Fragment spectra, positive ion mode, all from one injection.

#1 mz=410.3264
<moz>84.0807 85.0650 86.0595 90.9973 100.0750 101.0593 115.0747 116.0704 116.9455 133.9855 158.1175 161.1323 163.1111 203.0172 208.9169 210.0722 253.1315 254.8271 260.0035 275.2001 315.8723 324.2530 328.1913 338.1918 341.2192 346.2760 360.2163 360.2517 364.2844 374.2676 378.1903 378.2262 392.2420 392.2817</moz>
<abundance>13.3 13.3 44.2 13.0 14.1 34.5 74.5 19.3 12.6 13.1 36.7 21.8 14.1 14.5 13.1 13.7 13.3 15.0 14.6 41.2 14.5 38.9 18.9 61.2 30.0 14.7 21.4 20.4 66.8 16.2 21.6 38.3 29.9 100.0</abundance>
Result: Ion formula probably C24H44NO4+. RT = 6.8 min

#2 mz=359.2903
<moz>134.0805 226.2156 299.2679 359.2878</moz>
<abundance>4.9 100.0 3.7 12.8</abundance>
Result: C19H39N2O4+; most likely C19H38N2O4 as [M+H]+. No structure assigned. Estimated probability 0.89. RT = 7.3 min.
Candidates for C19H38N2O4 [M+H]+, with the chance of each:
  CCCCCCCCCCCC(=O)NCCN(CCO)CCC(=O)O, p=0.40
  none of these, p=0.60
Peaks:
  134.0805 = C5H12NO3+
  226.2156 = C14H28NO+
  359.2878 = C19H39N2O4+ (precursor)

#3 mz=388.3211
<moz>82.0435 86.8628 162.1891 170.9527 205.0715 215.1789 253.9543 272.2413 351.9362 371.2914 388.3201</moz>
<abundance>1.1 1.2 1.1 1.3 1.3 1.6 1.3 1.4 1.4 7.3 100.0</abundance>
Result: Composition C25H42NO2+; not identified further. RT = 7.9 min

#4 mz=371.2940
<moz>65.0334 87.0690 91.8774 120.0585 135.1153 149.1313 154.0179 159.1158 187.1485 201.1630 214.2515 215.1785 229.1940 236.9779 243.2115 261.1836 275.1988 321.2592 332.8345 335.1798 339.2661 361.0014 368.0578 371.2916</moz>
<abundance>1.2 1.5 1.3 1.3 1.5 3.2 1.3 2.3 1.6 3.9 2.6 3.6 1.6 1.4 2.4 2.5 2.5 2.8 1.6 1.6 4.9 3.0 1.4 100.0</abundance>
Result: Ion formula probably C25H39O2+. Estimated probability 0.86. RT = 8.0 min.
Peaks:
  135.1153 = C10H15+
  149.1313 = C11H17+
  159.1158 = C12H15+
  201.1630 = C15H21+
  215.1785 = C16H23+
  229.1940 = C17H25+
  261.1836 = C17H25O2+
  275.1988 = C18H27O2+ (C7H12 lost)
  339.2661 = C24H35O+ (CH4O lost)
  371.2916 = C25H39O2+ (precursor)

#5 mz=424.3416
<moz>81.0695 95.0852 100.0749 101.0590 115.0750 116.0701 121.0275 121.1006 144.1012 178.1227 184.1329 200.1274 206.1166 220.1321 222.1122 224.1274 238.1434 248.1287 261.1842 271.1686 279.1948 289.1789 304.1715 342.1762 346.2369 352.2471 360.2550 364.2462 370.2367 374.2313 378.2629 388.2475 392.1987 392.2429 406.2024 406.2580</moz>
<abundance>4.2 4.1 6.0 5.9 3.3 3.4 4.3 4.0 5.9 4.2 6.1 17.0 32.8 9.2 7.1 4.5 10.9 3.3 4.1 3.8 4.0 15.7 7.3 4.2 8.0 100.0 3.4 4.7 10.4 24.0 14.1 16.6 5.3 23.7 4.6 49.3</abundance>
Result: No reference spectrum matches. Formula: undetermined. Fragments with one fitting formula: 144.1012 C7H14NO2+, 101.0590 C5H9O2+, 100.0749 C5H10NO+. RT = 8.0 min

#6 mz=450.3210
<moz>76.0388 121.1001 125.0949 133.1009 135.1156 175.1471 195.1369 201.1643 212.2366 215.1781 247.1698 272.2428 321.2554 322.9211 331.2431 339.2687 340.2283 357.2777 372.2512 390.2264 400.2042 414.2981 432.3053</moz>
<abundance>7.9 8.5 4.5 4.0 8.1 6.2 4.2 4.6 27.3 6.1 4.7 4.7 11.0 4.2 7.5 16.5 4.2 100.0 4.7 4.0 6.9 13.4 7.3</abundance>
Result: [M+H]+ of C26H43NO5; a weak lead is glycodeoxycholic acid, CC(CCC(=O)NCC(=O)O)C1CCC2C3CCC4CC(O)CCC4(C)C3CC(O)C12C or something close to it. Likely class: Steroids and steroid derivatives. Estimated probability 0.60. RT = 8.0 min.
Candidates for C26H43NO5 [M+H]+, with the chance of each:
  glycodeoxycholic acid, CC(CCC(=O)NCC(=O)O)C1CCC2C3CCC4CC(O)CCC4(C)C3CC(O)C12C, p=0.28
  CC(CCC(=O)O)C1CCC2C3CCC4CC(OC(=O)CN)CCC4(C)C3CC(O)C12C, p=0.08
  none of these, p=0.64
Peaks:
  76.0388 = C2H6NO2+
  121.1001 = C9H13+
  125.0949 = C8H13O+
  133.1009 = C10H13+
  135.1156 = C10H15+
  175.1471 = C13H19+
  195.1369 = C12H19O2+
  212.2366 = C14H30N+
  215.1781 = C16H23+
  321.2554 = C24H33+
  357.2777 = C24H37O2+ (C2H7NO3 lost)
  372.2512 = C23H34NO3+ (C3H10O2 lost)
  414.2981 = C26H40NO3+ (2 H2O lost)

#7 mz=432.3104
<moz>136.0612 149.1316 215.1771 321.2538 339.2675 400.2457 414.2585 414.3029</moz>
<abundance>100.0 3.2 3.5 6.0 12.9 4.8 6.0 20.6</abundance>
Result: Ion formula probably C26H42NO4+. Another ion of the same compound would help confirm this. RT = 8.0 min

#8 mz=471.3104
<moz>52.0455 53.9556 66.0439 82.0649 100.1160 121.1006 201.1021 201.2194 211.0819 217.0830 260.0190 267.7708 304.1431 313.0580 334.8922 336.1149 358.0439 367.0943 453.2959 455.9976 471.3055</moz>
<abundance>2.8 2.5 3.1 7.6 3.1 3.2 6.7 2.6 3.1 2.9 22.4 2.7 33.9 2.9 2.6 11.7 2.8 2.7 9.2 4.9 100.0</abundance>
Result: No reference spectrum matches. Formula: undetermined. Fragments with one fitting formula: 121.1006 C9H13+, 82.0649 C5H8N+. RT = 8.5 min

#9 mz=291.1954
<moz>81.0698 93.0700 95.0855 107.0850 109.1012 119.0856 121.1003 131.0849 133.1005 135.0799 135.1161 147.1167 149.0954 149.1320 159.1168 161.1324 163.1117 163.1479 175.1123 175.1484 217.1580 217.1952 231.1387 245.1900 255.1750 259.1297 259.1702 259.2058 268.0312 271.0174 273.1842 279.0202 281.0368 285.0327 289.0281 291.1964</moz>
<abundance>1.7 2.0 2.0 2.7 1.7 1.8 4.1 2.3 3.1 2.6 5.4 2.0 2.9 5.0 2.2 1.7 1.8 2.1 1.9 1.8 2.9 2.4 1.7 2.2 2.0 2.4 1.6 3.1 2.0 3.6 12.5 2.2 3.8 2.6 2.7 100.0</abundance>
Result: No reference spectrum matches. Formula candidates: C18H27O3+ (55% of fragment height). Under C18H27O3+: fragment formulas: 273.1842 C18H25O2+, 217.1580 C15H21O+, 163.1479 C12H19+, 163.1117 C11H15O+, 161.1324 C12H17+, 159.1168 C12H15+, 149.1320 C11H17+, 149.0954 C10H13O+, 147.1167 C11H15+, 135.1161 C10H15+, 135.0799 C9H11O+, 133.1005 C10H13+, 131.0849 C10H11+, 121.1003 C9H13+, 119.0856 C9H11+, 109.1012 C8H13+, 107.0850 C8H11+, 95.0855 C7H11+, 93.0700 C7H9+, 81.0698 C6H9+. Neutral losses: H2O to 273.1842, C2H2O3 to 217.1952. RT = 8.7 min

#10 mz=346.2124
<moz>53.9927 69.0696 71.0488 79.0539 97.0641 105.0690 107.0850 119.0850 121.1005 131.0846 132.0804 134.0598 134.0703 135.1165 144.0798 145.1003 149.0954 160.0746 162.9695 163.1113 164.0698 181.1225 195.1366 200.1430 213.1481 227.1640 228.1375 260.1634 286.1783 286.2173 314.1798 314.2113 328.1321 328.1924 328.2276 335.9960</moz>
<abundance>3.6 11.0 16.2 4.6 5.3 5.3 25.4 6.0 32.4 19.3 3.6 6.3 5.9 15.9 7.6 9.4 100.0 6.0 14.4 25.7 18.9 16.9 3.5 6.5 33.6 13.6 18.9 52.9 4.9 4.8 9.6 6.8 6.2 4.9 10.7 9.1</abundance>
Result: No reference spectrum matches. Formula candidates: C19H28N3O3+ (77% of fragment height). If right, neutral C19H27N3O3, [M+H]+. Under C19H28N3O3+: fragments: 286.1783 C18H24NO2+, 260.1634 C16H22NO2+, 228.1375 C15H18NO+, 227.1640 C13H23O3+, 213.1481 C12H21O3+, 200.1430 C14H18N+, 164.0698 C9H10NO2+, 163.1113 C11H15O+, 160.0746 C10H10NO+, 149.0954 C10H13O+, 145.1003 C11H13+, 144.0798 C10H10N+, 135.1165 C10H15+, 134.0703 C7H8N3+, 134.0598 C8H8NO+, 131.0846 C10H11+, 121.1005 C9H13+, 119.0850 C9H11+, 107.0850 C8H11+, 105.0690 C8H9+, 97.0641 C6H9O+, 79.0539 C6H7+, 71.0488 C4H7O+, 69.0696 C5H9+. RT = 8.9 min

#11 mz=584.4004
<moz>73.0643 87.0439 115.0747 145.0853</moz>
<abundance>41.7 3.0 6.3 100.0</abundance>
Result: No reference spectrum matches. Formula candidates: C28H58NO11+ (79% of fragment height). If right, neutral C28H54O11, [M+NH4]+. Under C28H58NO11+: fragments: 145.0853 C7H13O3+, 115.0747 C6H11O2+, 73.0643 C4H9O+. RT = 9.0 min

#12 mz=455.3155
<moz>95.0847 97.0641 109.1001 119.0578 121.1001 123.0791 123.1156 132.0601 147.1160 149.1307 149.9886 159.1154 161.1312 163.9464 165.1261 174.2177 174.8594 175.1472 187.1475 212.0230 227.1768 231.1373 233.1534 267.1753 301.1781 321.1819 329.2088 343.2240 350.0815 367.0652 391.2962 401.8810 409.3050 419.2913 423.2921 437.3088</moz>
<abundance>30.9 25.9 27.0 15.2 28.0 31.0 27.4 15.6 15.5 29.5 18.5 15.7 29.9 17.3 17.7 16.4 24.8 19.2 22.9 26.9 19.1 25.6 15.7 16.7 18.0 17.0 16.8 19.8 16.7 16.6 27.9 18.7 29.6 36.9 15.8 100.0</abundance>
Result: Ion formula probably C29H43O4+. RT = 9.0 min

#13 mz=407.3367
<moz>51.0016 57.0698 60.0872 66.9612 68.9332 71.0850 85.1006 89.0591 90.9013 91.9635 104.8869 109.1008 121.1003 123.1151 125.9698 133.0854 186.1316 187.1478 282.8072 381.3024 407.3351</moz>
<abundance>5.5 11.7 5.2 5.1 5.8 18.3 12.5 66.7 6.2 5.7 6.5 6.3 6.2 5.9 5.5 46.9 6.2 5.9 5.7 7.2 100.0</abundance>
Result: Likely Laureth-5, CCCCCCCCCCCCOCCOCCOCCOCCOCCO or a close isomer (C22H46O6, [M+H]+). Likely class: Organooxygen compounds. Estimated probability 0.90. RT = 10.9 min.
Candidates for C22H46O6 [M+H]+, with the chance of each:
  Laureth-5, CCCCCCCCCCCCOCCOCCOCCOCCOCCO, p=0.42
  none of these, p=0.58
Peaks:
  57.0698 = C4H9+
  71.0850 = C5H11+
  85.1006 = C6H13+
  109.1008 = C8H13+
  121.1003 = C9H13+
  187.1478 = C14H19+
  407.3351 = C22H47O6+ (precursor)

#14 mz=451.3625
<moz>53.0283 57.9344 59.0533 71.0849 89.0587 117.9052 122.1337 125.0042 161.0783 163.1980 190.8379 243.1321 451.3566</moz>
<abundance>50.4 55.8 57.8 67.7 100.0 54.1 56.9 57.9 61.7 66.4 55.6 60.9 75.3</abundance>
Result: Ion formula probably C24H51O7+. A better scan would help confirm this. RT = 11.0 min

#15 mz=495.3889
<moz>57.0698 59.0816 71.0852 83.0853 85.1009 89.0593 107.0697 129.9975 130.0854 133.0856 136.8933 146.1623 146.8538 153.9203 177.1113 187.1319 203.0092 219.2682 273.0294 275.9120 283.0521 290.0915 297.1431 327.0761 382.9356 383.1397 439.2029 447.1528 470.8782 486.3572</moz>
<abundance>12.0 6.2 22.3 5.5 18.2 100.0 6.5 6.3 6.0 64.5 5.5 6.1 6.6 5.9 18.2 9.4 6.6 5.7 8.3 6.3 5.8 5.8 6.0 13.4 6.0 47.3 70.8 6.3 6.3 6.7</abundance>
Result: C26H55O8+; most likely C26H54O8 as [M+H]+. No structure assigned. Likely class: Organooxygen compounds. A better scan would help confirm this. Estimated probability 0.92. RT = 11.0 min.
Candidates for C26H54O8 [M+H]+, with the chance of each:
  Dodecylheptaglycol, CCCCCCCCCCCCOCCOCCOCCOCCOCCOCCOCCO, p=0.45
  none of these, p=0.55
Peaks:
  57.0698 = C4H9+
  71.0852 = C5H11+
  83.0853 = C6H11+
  85.1009 = C6H13+
  89.0593 = C4H9O2+
  107.0697 = C4H11O3+
  133.0856 = C6H13O3+
  177.1113 = C8H17O4+
  187.1319 = C10H19O3+

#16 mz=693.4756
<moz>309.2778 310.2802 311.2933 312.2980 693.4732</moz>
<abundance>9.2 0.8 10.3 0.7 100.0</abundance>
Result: C34H70NaO12+; most likely C34H70O12 as [M+Na]+. No structure assigned. Another ion of the same compound would help confirm this. Estimated probability 0.71. RT = 11.4 min.
Peaks:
  309.2778 = C20H37O2+
  311.2933 = C20H39O2+
  693.4732 = C34H70NaO12+ (precursor)

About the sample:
Source given for the study: environmental samples
Mass spectrometer: LTQ Orbitrap Elite
Study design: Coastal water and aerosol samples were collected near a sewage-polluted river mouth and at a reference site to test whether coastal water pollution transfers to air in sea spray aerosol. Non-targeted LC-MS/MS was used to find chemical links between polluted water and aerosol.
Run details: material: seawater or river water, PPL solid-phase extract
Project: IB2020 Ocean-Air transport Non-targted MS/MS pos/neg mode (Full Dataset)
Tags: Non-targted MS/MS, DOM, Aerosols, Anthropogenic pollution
